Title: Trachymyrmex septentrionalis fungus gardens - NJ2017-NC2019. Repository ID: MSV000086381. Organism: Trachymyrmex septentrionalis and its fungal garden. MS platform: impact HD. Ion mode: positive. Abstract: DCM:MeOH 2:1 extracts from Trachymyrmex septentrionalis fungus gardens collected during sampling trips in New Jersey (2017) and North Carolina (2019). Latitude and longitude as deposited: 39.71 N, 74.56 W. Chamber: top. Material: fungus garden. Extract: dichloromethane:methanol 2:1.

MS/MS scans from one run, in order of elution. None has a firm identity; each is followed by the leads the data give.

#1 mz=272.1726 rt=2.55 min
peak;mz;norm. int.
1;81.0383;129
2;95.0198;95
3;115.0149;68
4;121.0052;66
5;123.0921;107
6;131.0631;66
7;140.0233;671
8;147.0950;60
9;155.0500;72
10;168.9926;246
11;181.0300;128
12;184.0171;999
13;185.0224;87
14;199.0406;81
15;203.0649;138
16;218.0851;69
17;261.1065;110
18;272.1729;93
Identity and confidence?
Fragments with one fitting formula: 123.0921 C7H11N2+. Formula: undetermined. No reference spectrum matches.

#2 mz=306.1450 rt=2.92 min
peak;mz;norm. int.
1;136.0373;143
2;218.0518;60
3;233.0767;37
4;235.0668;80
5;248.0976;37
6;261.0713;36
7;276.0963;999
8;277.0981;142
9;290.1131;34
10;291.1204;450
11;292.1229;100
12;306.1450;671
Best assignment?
Formula candidates: C16H21FN3S+ (33% of fragment height). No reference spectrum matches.

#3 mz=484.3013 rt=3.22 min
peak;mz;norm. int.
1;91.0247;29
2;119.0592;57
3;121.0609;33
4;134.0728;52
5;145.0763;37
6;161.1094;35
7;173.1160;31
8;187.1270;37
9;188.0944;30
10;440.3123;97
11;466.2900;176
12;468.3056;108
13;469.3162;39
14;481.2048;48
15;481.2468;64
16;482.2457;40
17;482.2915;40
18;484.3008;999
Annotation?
Mass differences fit H2O to 466.2900. Fragments with one fitting formula: 145.0763 C9H9N2+. Formula candidates: C24H42N3O7+ (46% of fragment height). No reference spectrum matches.

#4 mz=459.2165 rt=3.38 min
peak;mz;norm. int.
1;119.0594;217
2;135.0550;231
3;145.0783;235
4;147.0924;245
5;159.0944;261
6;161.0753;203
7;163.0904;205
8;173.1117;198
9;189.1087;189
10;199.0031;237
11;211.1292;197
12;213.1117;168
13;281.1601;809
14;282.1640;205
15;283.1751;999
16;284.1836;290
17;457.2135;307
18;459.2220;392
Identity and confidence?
Fragments with one fitting formula: 135.0550 C7H7N2O+. Formula: undetermined. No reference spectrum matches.

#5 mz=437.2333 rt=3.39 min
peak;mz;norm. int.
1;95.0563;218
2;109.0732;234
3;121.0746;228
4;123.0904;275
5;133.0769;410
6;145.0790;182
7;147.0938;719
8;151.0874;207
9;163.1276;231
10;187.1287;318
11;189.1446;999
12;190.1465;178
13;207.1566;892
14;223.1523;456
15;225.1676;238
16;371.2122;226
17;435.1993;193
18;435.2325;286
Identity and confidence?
Formula: undetermined. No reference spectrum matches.

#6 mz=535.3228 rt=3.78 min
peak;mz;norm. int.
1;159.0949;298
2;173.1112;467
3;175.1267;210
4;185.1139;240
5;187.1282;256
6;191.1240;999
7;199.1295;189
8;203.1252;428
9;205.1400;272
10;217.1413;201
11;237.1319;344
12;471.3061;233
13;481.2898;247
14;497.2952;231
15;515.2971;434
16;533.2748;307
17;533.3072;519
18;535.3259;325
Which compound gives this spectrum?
Mass differences fit 3 H2O to 481.2898, CH2O2 + H2O to 471.3061. Formula: undetermined. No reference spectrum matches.

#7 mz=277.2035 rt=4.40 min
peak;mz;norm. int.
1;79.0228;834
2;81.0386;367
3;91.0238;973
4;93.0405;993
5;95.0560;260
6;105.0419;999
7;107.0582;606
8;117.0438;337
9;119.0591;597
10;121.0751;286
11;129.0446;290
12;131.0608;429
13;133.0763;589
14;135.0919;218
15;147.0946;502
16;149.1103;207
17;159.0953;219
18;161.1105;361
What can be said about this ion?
Fragments with one fitting formula: 135.0919 C8H11N2+, 133.0763 C8H9N2+, 131.0608 C8H7N2+. Formula: undetermined. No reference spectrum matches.

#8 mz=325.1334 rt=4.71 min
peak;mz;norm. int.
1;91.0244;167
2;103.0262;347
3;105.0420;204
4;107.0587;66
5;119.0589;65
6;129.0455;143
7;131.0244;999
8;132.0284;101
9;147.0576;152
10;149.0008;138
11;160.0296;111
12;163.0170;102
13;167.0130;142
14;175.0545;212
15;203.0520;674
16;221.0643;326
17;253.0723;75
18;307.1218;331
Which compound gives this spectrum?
Mass differences fit H2O to 307.1218. Formula candidates: C14H21N4O3S+ (56% of fragment height). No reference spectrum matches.
